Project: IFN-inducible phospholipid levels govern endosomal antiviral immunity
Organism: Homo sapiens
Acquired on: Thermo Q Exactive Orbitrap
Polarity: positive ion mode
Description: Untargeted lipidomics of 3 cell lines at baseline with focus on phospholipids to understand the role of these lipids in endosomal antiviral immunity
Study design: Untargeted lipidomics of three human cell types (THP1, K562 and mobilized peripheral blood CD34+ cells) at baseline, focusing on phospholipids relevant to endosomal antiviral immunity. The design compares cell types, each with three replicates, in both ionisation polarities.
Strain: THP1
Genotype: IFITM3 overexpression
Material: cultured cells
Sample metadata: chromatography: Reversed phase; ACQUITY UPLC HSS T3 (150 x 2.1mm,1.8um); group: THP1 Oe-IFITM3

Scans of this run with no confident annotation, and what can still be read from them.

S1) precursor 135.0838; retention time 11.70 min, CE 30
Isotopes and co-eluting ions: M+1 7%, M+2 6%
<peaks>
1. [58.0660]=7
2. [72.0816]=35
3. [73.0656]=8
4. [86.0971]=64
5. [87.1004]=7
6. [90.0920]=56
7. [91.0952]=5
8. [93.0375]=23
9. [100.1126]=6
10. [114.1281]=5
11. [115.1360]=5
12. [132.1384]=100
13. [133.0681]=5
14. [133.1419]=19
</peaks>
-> Mass differences fit C3H6 to 93.0375. Fragments with one fitting formula: 73.0656 C4H9O+, 72.0816 C4H10N+, 58.0660 C3H8N+. No confident formula. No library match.

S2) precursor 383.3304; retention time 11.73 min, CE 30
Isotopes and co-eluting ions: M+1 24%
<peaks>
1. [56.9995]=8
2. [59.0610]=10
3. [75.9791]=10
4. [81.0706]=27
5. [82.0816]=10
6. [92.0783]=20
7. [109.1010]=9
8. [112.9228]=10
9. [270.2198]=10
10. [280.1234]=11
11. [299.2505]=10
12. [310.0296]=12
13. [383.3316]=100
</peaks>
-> Ion formula C27H43O+; adduct and structure open. This scan alone may not settle the call.

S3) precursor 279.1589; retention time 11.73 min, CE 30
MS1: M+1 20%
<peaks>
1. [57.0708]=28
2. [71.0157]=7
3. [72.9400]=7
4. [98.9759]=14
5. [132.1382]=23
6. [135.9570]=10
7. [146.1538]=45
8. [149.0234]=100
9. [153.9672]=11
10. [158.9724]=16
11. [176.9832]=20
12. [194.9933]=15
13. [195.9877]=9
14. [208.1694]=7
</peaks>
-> Ion formula C16H23O4+; adduct and structure open. Much of the strong signal is not assigned to this ion.

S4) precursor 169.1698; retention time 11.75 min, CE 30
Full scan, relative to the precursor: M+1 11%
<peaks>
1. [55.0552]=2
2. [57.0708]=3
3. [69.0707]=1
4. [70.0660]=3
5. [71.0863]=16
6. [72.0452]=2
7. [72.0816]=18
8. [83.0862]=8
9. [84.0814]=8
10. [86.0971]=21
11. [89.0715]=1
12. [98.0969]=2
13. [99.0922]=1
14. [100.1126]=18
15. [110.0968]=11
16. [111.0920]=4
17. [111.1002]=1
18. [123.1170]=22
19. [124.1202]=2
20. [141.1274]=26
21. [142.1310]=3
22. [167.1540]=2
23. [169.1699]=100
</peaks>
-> Best ion formula, uncertain: C10H21N2+.
Peak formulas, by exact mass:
55.0552: C4H7+
57.0708: C4H9+
69.0707: C5H9+
70.0660: C4H8N+ (C6H13N lost)
71.0863: C5H11+ (C5H10N2 lost)
72.0816: C4H10N+ (C6H11N lost)
83.0862: C6H11+ (C4H10N2 lost)
84.0814: C5H10N+ (C5H11N lost)
86.0971: C5H12N+ (C5H9N lost)
98.0969: C6H12N+ (C4H9N lost)
99.0922: C5H11N2+ (C5H10 lost)
100.1126: C6H14N+ (C4H7N lost)
110.0968: C7H12N+ (C3H9N lost)
111.0920: C6H11N2+ (C4H10 lost)
123.1170: C9H15+ (CH6N2 lost)
169.1699: C10H21N2+ precursor

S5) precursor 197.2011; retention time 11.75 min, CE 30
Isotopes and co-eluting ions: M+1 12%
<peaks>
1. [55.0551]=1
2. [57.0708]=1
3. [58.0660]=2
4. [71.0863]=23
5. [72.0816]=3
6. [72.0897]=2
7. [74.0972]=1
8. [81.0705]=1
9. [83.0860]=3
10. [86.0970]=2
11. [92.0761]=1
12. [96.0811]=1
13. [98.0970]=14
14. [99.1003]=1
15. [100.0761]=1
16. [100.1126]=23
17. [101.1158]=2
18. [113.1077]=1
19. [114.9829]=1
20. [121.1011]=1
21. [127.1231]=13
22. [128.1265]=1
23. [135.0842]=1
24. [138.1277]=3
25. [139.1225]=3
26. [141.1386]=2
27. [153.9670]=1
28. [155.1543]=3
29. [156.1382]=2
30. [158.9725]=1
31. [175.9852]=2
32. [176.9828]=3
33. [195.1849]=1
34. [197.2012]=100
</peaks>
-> Ion C12H25N2+, likely [M+H]+ of C12H24N2; structure open.
Peak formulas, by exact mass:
55.0551: C4H7+
57.0708: C4H9+
58.0660: C3H8N+
71.0863: C5H11+
72.0816: C4H10N+
74.0972: C4H12N+
81.0705: C6H9+
83.0860: C6H11+
86.0970: C5H12N+
96.0811: C6H10N+
98.0970: C6H12N+ (C6H13N lost)
100.1126: C6H14N+ (C6H11N lost)
113.1077: C6H13N2+ (C6H12 lost)
127.1231: C7H15N2+ (C5H10 lost)
138.1277: C9H16N+ (C3H9N lost)
139.1225: C8H15N2+ (C4H10 lost)
141.1386: C8H17N2+ (C4H8 lost)
155.1543: C9H19N2+ (C3H6 lost)
197.2012: C12H25N2+ precursor

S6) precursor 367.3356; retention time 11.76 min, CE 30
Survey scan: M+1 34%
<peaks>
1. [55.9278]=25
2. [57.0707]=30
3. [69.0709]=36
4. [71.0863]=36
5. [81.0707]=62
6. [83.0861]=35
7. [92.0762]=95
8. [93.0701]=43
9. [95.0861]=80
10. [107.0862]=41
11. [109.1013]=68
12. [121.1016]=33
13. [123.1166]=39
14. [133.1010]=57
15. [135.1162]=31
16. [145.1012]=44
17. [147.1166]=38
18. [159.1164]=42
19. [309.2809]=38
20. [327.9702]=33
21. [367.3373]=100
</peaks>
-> Best ion formula, uncertain: C27H43+. Likely class: Steroids and steroid derivatives.
Peak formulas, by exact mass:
57.0707: C4H9+
69.0709: C5H9+
71.0863: C5H11+
81.0707: C6H9+
83.0861: C6H11+
93.0701: C7H9+
95.0861: C7H11+
107.0862: C8H11+
109.1013: C8H13+
121.1016: C9H13+
123.1166: C9H15+
133.1010: C10H13+
145.1012: C11H13+
147.1166: C11H15+
367.3373: C27H43+ precursor
Chance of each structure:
0.08 CC(C)=CCCC(C)C1CCC2C3CC=C4C=CCCC4(C)C3CCC12C as [M+H]+
0.04 CC(C)CCCC(C)C1CCC2C3C(O)CC4=CC(O)CCC4(C)C3CCC12C as [M+H-2H2O]+ (in silico)
0.88 other

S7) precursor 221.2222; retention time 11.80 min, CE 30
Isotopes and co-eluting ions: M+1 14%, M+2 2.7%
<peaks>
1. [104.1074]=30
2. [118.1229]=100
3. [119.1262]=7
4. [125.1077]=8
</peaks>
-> Fragments with one fitting formula: 118.1229 C6H16NO+, 104.1074 C5H14NO+. Commonly read as 104.1074 (choline), though other structures fit. No confident formula. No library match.

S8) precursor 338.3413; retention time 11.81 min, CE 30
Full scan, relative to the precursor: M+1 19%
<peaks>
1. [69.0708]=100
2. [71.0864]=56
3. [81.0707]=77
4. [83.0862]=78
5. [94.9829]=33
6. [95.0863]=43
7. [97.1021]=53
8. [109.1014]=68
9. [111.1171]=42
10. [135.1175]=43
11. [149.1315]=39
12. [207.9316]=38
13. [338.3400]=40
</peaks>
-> Ion formula C22H44NO+; adduct and structure open. This scan alone may not settle the call.
Peak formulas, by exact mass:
69.0708: C5H9+
71.0864: C5H11+
81.0707: C6H9+
83.0862: C6H11+
95.0863: C7H11+
97.1021: C7H13+
109.1014: C8H13+
111.1171: C8H15+
135.1175: C10H15+
338.3400: C22H44NO+ precursor

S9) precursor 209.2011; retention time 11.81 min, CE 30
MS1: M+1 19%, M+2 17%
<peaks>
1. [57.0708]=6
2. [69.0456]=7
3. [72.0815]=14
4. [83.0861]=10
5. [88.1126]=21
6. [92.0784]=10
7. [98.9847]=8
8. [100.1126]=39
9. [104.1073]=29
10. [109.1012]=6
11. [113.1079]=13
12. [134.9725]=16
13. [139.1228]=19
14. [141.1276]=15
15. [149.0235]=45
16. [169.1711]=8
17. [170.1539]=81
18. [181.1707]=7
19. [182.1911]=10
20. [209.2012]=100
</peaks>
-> Best ion formula, uncertain: C13H25N2+. This spectrum alone may not be enough to confirm it.

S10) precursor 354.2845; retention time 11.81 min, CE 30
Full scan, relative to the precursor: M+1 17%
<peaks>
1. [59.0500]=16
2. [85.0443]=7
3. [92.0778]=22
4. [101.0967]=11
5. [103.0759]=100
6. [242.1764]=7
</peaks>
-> Ion C17H40NO6+, likely [M+NH4]+ of C17H36O6; structure open. Likely class: Organooxygen compounds. This scan alone may not settle the call.
Peak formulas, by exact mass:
59.0500: C3H7O+
101.0967: C6H13O+
103.0759: C5H11O2+
Chance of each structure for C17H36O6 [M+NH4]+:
0.38 CCCCOCCOCCOCOCCOCCOCCCC
0.62 other

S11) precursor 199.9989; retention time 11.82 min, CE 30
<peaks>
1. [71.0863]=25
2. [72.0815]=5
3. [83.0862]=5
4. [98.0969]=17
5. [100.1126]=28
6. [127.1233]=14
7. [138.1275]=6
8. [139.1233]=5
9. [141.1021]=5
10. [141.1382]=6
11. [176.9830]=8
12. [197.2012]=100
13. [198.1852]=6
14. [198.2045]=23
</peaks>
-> No confident formula. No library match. The spectrum may be mixed.

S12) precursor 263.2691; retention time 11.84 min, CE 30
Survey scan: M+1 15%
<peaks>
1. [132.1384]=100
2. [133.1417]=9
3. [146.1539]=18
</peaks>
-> Ion C14H35N2O2+, likely [2M+H]+ of C7H17NO; structure open. Likely class: Organonitrogen compounds. This ion alone may not settle the call.
Peak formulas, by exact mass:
132.1384: C7H18NO+
146.1539: C8H20NO+

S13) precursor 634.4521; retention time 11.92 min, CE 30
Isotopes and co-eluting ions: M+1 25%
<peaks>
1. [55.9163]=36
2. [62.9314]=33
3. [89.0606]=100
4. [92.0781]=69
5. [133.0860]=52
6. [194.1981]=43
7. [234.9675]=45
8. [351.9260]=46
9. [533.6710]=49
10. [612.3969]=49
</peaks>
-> [M+NH4]+ of C33H60O10; best candidate, uncertain: Nonoxynol-9, CCCCCCCCCc1ccc(OCCOCCOCCOCCOCCOCCOCCOCCOCCO)cc1. Much of the strong signal is not assigned to this ion.

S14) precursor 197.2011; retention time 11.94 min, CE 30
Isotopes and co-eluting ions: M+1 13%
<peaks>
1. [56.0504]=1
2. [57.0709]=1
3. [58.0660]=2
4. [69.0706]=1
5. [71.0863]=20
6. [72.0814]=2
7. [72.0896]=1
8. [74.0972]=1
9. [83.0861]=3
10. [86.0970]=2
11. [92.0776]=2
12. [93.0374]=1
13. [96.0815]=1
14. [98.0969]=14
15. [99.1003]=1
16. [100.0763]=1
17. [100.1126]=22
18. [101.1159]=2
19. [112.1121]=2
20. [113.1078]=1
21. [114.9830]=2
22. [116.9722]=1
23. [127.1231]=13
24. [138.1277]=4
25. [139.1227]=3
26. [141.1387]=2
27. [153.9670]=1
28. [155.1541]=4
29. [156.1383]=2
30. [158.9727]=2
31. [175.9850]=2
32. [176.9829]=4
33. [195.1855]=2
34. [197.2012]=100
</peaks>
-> Ion C12H25N2+, likely [M+H]+ of C12H24N2; structure open.
Peak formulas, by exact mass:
56.0504: C3H6N+
57.0709: C4H9+
58.0660: C3H8N+
69.0706: C5H9+
71.0863: C5H11+
72.0814: C4H10N+
74.0972: C4H12N+
83.0861: C6H11+
86.0970: C5H12N+
96.0815: C6H10N+
98.0969: C6H12N+ (C6H13N lost)
100.1126: C6H14N+ (C6H11N lost)
112.1121: C7H14N+ (C5H11N lost)
113.1078: C6H13N2+ (C6H12 lost)
127.1231: C7H15N2+ (C5H10 lost)
138.1277: C9H16N+ (C3H9N lost)
139.1227: C8H15N2+ (C4H10 lost)
141.1387: C8H17N2+ (C4H8 lost)
155.1541: C9H19N2+ (C3H6 lost)
197.2012: C12H25N2+ precursor

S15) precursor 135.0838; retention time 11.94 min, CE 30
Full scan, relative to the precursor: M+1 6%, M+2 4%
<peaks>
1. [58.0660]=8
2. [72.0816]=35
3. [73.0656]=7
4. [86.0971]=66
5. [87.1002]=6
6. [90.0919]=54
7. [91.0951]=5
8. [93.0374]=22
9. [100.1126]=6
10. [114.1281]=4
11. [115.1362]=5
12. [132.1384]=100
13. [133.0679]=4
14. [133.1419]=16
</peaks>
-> Mass differences fit C3H6 to 93.0374. Fragments with one fitting formula: 73.0656 C4H9O+, 72.0816 C4H10N+, 58.0660 C3H8N+. No confident formula. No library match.
